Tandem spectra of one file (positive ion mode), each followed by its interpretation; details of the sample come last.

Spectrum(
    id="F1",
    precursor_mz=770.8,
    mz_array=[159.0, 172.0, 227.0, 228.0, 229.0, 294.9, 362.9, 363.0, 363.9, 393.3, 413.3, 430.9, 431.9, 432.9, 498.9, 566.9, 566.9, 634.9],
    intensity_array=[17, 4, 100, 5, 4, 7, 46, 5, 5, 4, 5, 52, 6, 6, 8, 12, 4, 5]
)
Probably not a sample metabolite as such: salt cluster ion, C8H13O23S2Na10+. Confidence 0.84. tR 10.3 min.

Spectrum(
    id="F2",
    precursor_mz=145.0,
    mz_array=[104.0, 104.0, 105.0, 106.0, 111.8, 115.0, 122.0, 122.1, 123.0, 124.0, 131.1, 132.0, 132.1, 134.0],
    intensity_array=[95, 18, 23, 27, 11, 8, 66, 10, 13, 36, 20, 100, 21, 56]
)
Reads as inorganic or metal-containing ion. Confidence 0.80. tR 10.1 min.

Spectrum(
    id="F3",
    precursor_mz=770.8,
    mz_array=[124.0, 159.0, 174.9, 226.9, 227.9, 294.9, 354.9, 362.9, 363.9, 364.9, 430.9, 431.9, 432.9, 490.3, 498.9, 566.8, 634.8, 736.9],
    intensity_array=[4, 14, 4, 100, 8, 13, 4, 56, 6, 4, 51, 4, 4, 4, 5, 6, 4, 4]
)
Probably not a sample metabolite as such: salt cluster ion, C8H13O23S2Na10+. This scan alone may not settle the call. Confidence 0.59. tR 10.8 min.

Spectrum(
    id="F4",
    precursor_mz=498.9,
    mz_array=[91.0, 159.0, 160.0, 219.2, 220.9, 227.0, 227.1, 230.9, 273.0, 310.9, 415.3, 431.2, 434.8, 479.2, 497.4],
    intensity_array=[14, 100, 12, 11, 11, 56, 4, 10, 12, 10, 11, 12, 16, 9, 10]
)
Reads as inorganic or metal-containing ion. Confidence 0.80. tR 9.0 min.

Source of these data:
Instrument: maXis
This injection: method: maXis qTOF LC-MS; run type: blank
Data set: Papua New Guinea pH gradient ARMS
